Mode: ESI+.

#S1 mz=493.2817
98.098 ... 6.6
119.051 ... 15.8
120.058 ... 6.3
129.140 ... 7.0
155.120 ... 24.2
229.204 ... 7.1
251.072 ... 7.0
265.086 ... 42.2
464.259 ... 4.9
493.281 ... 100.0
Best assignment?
[M+H]+ of C28H36N4O4; a weak lead is O=C1C2c3cc(ccc3OC2c2ccc(O)cc2)C2CC(O)=NCCCN1CCCCNCCCN2 or something close to it. Likely class: 2-arylbenzofuran flavonoids. This scan alone may not settle the call. Eluted at 1.0 min.
Annotated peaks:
493.281 C28H37N4O4+ precursor
265.086 C17H13O3+
129.140 C7H17N2+
120.058 C8H8O+•
Structure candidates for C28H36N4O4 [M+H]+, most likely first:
30% O=C1C2c3cc(ccc3OC2c2ccc(O)cc2)C2CC(O)=NCCCN1CCCCNCCCN2
7% O=C1CC2NCCCCNCCCN(CCCN1)C(=O)C1c3cc2ccc3OC1c1ccc(O)cc1
6% O=C1CC2NCCCNCCCCN(CCCN1)C(=O)C=Cc1ccc(O)c(c1)Oc1ccc2cc1
5% O=C1CC2NCCCNCCCCN(CCCN1)C(=O)C1c3c(cccc32)OC1c1ccc(O)cc1
52% something else

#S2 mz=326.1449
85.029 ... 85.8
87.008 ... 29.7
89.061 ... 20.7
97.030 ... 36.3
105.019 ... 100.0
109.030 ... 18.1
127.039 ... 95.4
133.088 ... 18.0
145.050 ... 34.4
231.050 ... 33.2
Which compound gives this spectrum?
Likely formula C12H20O9 ([M+NH4]+, ion C12H24NO9+). This scan alone may not settle the call. Eluted at 1.0 min.
Annotated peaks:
231.050 C9H11O7+ (C3H13NO2 lost)
145.050 C6H9O4+
127.039 C6H7O3+
105.019 C3H5O4+
87.008 C3H3O3+
85.029 C4H5O2+
Structure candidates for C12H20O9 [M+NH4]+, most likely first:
11% CC(C)OC1OC(COC(=O)CC(=O)O)C(O)C(O)C1O (in silico)
4% CCCOC1OC(COC(=O)CC(=O)O)C(O)C(O)C1O (in silico)
85% something else

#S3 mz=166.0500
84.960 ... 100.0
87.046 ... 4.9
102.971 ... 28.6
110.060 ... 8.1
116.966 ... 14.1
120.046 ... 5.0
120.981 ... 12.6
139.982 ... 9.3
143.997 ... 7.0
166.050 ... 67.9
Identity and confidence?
Reads as metal adduct ion. Eluted at 1.0 min.

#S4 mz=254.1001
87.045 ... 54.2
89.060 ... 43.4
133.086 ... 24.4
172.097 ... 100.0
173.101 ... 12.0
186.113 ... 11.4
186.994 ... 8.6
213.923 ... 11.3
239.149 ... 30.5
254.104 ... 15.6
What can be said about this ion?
Likely formula C10H17NO5 ([M+Na]+, ion C10H17NNaO5+). This scan alone may not settle the call. Eluted at 1.0 min.
Annotated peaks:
186.113 C9H16NO3+ (CHNaO2 lost)
172.097 C8H14NO3+ (C2H3NaO2 lost)
133.086 C6H13O3+
89.060 C4H9O2+
87.045 C4H7O2+
Structure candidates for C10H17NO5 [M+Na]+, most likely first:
29% 2-[acetyl(2-acetyloxyethyl)amino]ethyl acetate, CC(=O)OCCN(CCOC(C)=O)C(C)=O
71% something else

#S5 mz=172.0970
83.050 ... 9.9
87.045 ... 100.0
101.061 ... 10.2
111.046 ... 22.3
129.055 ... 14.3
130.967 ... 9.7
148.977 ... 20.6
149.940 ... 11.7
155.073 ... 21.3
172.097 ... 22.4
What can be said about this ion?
Tentative composition C8H14NO3+. Eluted at 1.0 min.
Annotated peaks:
172.097 C8H14NO3+ precursor
129.055 C6H9O3+ (C2H5N lost)
87.045 C4H7O2+ (C4H7NO lost)
83.050 C5H7O+ (C3H7NO2 lost)

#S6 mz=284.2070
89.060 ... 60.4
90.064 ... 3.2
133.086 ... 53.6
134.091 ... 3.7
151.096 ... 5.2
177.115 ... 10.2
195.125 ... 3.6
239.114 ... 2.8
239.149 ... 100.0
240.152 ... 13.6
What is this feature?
[M+NH4]+ of C12H26O6; best candidate, uncertain: 3,6,9,12,15-Pentaoxaheptadecan-1-ol, CCOCCOCCOCCOCCOCCO. Likely class: Organooxygen compounds. Eluted at 1.0 min.
Annotated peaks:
239.149 C10H23O6+ (C2H7N lost)
151.096 C6H15O4+
133.086 C6H13O3+
89.060 C4H9O2+
Structure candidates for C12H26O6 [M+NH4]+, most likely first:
55% 3,6,9,12,15-Pentaoxaheptadecan-1-ol, CCOCCOCCOCCOCCOCCO
45% something else

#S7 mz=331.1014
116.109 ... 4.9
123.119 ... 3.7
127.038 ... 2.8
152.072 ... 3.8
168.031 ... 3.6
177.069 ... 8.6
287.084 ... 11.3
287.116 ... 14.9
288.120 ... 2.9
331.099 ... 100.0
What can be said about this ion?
Tentative composition C12H20NaO9+. This scan alone may not settle the call. Eluted at 1.0 min.

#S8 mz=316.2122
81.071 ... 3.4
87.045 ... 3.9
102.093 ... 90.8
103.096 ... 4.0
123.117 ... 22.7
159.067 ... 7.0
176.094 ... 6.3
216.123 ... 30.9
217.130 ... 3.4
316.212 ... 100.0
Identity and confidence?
Tentative composition C16H30NO5+. This spectrum alone may not be enough to confirm it. Eluted at 1.1 min.

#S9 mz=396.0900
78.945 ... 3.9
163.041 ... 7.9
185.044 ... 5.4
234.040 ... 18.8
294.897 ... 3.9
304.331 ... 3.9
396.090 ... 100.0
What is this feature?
[M+Na]+ of C15H19NO10; a weak lead is DIMBOA + O-Hex, COc1ccc2c(c1)OC(OC1OC(CO)C(O)C(O)C1O)C(=O)N2O or something close to it. This scan alone may not settle the call. Eluted at 1.1 min.
Annotated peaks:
396.090 C15H19NNaO10+ precursor
234.040 C11H8NO5+
185.044 C8H9O5+
Structure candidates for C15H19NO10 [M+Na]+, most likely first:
63% DIMBOA + O-Hex, COc1ccc2c(c1)OC(OC1OC(CO)C(O)C(O)C1O)C(=O)N2O
3% COc1ccc2c(c1)OC(O)C(=O)N2OC1OC(CO)C(O)C(O)C1O
34% something else

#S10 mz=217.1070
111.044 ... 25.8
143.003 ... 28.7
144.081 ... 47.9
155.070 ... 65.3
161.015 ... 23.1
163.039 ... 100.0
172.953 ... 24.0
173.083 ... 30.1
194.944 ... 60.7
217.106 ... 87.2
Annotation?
By mass alone: 144.081 C10H10N+, 111.044 C6H7O2+. Eluted at 1.1 min.

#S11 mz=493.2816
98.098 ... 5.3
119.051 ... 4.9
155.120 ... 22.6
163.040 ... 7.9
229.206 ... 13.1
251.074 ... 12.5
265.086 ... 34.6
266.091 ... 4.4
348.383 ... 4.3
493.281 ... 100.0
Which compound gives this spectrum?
Tentative composition C28H37N4O4+. This scan alone may not settle the call. Eluted at 1.1 min.

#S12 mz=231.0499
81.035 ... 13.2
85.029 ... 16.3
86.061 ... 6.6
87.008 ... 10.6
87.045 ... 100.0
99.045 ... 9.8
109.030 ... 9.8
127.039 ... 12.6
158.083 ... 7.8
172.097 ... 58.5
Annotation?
Tentative composition C9H11O7+. Eluted at 1.1 min.
Annotated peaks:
127.039 C6H7O3+
99.045 C5H7O2+
87.045 C4H7O2+
87.008 C3H3O3+
85.029 C4H5O2+
Structure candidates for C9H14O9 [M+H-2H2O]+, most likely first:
43% O=C(O)CC(=O)OCC1OC(O)C(O)C(O)C1O
57% something else

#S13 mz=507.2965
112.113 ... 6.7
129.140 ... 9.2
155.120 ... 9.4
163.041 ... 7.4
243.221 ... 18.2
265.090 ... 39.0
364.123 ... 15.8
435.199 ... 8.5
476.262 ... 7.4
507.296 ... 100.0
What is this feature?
By mass alone: 129.140 C7H17N2+, 112.113 C7H14N+. Eluted at 1.1 min.

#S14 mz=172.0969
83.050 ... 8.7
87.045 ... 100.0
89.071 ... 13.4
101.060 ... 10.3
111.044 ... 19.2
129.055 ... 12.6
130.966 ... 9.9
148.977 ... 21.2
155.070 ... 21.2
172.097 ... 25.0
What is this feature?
Tentative composition C8H14NO3+. Eluted at 1.1 min.
Annotated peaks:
172.097 C8H14NO3+ precursor
155.070 C8H11O3+ (NH3 lost)
129.055 C6H9O3+ (C2H5N lost)
111.044 C6H7O2+ (C2H7NO lost)
101.060 C5H9O2+ (C3H5NO lost)
87.045 C4H7O2+ (C4H7NO lost)
83.050 C5H7O+ (C3H7NO2 lost)

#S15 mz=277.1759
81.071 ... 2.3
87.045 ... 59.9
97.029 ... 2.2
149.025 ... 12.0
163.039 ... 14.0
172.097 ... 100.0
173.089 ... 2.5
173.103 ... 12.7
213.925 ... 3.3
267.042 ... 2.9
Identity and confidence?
Tentative composition C12H25N2O5+. Eluted at 1.1 min.
Annotated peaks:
172.097 C8H14NO3+
87.045 C4H7O2+

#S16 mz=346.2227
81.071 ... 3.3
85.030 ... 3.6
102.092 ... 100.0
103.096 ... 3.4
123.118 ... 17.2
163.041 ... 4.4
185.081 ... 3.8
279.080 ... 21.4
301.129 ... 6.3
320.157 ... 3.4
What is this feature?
Tentative composition C17H32NO6+. This spectrum alone may not be enough to confirm it. Eluted at 1.1 min.
Annotated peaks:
102.092 C5H12NO+
Structure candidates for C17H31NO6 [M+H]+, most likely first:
12% CC1(C)CC(O)CC(C)(C)N1CCOC(=O)CCC(=O)OCCO (in silico)
4% COC(=O)CC(OCCN1C(C)(C)CC(O)CC1(C)C)C(=O)OC
84% something else

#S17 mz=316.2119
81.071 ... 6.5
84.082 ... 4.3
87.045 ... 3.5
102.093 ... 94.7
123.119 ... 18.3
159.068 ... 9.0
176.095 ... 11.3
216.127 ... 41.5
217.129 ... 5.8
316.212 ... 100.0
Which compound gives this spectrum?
Tentative composition C16H30NO5+. This scan alone may not settle the call. Some main peaks are unassigned, so the spectrum may be mixed. Eluted at 1.2 min.

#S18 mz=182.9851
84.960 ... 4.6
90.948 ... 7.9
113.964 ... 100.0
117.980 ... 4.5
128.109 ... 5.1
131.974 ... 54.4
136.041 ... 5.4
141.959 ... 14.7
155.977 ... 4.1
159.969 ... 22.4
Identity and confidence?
Reads as inorganic or metal-containing ion. Eluted at 1.2 min.

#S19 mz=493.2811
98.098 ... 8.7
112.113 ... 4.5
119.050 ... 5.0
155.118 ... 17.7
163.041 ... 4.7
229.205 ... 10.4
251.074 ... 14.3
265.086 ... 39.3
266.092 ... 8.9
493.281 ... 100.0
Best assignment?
[M+H]+ of C28H36N4O4; a weak lead is O=C1C2c3cc(ccc3OC2c2ccc(O)cc2)C2CC(O)=NCCCN1CCCCNCCCN2 or something close to it. Likely class: 2-arylbenzofuran flavonoids. Eluted at 1.2 min.
Annotated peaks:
493.281 C28H37N4O4+ precursor
266.092 C15H12N3O2+
265.086 C17H13O3+
155.118 C8H15N2O+
119.050 C8H7O+
112.113 C7H14N+
Structure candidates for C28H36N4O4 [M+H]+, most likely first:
35% O=C1C2c3cc(ccc3OC2c2ccc(O)cc2)C2CC(O)=NCCCN1CCCCNCCCN2
12% O=C1CC2NCCCNCCCCN(CCCN1)C(=O)C=Cc1ccc(O)c(c1)Oc1ccc2cc1
11% O=C1CC2NCCCNCCCCN(CCCN1)C(=O)C1c3c(cccc32)OC1c1ccc(O)cc1
6% O=C1CC2NCCCCNCCCN(CCCN1)C(=O)C1c3cc2ccc3OC1c1ccc(O)cc1
36% something else

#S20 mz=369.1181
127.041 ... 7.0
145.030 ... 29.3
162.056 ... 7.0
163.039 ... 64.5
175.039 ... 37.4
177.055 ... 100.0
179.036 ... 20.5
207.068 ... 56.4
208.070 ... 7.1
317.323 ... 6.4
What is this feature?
Composition C17H21O9+; not identified further. This scan alone may not settle the call. Eluted at 1.2 min.
Annotated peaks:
177.055 C10H9O3+
175.039 C10H7O3+
163.039 C9H7O3+

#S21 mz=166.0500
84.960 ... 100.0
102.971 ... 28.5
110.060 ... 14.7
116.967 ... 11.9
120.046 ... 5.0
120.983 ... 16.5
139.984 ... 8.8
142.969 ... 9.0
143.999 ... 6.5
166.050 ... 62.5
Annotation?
Reads as calcium adduct ion (CaC2H12N3O3+). Eluted at 1.2 min.

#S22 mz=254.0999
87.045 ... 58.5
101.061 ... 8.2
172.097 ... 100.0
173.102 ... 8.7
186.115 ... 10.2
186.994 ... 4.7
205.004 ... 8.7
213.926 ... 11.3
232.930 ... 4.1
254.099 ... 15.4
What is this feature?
Likely formula C10H17NO5 ([M+Na]+, ion C10H17NNaO5+). Eluted at 1.2 min.
Annotated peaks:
254.099 C10H17NNaO5+ precursor
172.097 C8H14NO3+ (C2H3NaO2 lost)
87.045 C4H7O2+
Structure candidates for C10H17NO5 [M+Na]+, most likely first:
45% 2-[acetyl(2-acetyloxyethyl)amino]ethyl acetate, CC(=O)OCCN(CCOC(C)=O)C(C)=O
55% something else

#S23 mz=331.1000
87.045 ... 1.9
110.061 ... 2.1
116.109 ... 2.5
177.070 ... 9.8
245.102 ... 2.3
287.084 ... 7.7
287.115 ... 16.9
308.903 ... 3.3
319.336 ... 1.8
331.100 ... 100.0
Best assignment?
Composition C12H20NaO9+; not identified further. This scan alone may not settle the call. Eluted at 1.2 min.

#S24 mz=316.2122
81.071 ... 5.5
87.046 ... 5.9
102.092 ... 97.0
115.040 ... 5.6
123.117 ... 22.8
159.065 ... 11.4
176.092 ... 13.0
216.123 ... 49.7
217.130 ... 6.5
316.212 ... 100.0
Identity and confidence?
[M+H]+ of C16H29NO5; best candidate, uncertain: COC(=O)CCC(=O)OCCN1C(C)(C)CC(O)CC1(C)C. Likely class: Fatty Acyls. Eluted at 1.2 min.
Annotated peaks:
316.212 C16H30NO5+ precursor
216.123 C10H18NO4+
176.092 C7H14NO4+
159.065 C7H11O4+
123.117 C9H15+
102.092 C5H12NO+
Structure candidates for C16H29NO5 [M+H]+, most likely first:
62% COC(=O)CCC(=O)OCCN1C(C)(C)CC(O)CC1(C)C
7% C=C(CC(=O)OC)OOCCN1C(C)(C)CC(O)CC1(C)C
5% COC(=O)CCC(=O)OCCN1C(C)(C)CCC(O)C1(C)C
26% something else

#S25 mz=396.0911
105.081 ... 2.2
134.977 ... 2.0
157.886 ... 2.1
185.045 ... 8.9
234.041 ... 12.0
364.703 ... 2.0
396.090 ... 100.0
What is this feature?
[M+Na]+ of C15H19NO10; a weak lead is DIMBOA + O-Hex, COc1ccc2c(c1)OC(OC1OC(CO)C(O)C(O)C1O)C(=O)N2O or something close to it. This scan alone may not settle the call. Eluted at 1.3 min.
Annotated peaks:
396.090 C15H19NNaO10+ precursor
234.041 C11H8NO5+
185.045 C8H9O5+
Structure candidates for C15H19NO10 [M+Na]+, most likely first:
62% DIMBOA + O-Hex, COc1ccc2c(c1)OC(OC1OC(CO)C(O)C(O)C1O)C(=O)N2O
3% COc1ccc2c(c1)OC(O)C(=O)N2OC1OC(CO)C(O)C(O)C1O
35% something else

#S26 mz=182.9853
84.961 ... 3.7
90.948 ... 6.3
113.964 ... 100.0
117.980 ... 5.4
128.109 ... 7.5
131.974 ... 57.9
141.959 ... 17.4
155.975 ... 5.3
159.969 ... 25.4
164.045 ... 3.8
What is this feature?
Reads as inorganic or metal-containing ion. Eluted at 1.3 min.

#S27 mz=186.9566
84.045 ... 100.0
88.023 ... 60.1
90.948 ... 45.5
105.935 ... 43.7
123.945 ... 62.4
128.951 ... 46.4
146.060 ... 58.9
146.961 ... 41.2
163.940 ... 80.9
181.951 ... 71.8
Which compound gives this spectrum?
Reads as inorganic or metal-containing ion. Eluted at 1.3 min.

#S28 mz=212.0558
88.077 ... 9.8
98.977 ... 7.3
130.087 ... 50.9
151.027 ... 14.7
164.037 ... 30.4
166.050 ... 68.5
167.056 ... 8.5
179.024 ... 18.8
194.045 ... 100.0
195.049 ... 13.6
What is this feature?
[M+H]+ of C9H9NO5; best candidate, uncertain: DIMBOA, COc1ccc2c(c1)OC(O)C(=O)N2O. This scan alone may not settle the call. Eluted at 1.3 min.
Annotated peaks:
194.045 C9H8NO4+ (H2O lost)
166.050 C8H8NO3+ (CH2O2 lost)
151.027 C7H5NO3+•
Structure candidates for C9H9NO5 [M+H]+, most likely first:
52% DIMBOA, COc1ccc2c(c1)OC(O)C(=O)N2O
4% N-hydroxy-N-(2-hydroxy-4-methoxyphenyl)-2-oxoacetamide, COc1ccc(N(O)C(=O)C=O)c(O)c1
44% something else

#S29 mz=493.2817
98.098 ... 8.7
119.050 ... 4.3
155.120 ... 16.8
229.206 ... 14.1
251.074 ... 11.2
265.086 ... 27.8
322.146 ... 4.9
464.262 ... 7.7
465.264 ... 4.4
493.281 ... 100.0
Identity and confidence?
Composition C28H37N4O4+; not identified further. This scan alone may not settle the call. Eluted at 1.3 min.

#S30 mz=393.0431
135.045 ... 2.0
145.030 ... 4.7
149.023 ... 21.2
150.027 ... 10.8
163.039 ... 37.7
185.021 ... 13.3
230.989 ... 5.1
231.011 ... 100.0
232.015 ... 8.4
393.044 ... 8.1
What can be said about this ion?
[M+Na]+ of C15H14O11; best candidate, uncertain: 2-O-Caffeoylhydroxycitric acid, O=C(O)CC(O)(C(=O)O)C(OC(=O)C=Cc1ccc(O)c(O)c1)C(=O)O. Eluted at 1.3 min.
Annotated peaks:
393.044 C15H14NaO11+ precursor
231.011 C6H8NaO8+
185.021 C9H6NaO3+
163.039 C9H7O3+
149.023 C8H5O3+
Structure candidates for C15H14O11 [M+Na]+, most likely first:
59% 2-O-Caffeoylhydroxycitric acid, O=C(O)CC(O)(C(=O)O)C(OC(=O)C=Cc1ccc(O)c(O)c1)C(=O)O
41% something else

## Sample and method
Source: Zea mays
MS platform: Q-Exactive
Study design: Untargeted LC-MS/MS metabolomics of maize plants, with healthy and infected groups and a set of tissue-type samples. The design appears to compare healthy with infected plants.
Method: Q-Exactive LC-MS/MS
Health: infected
Title: 3D-Maize I
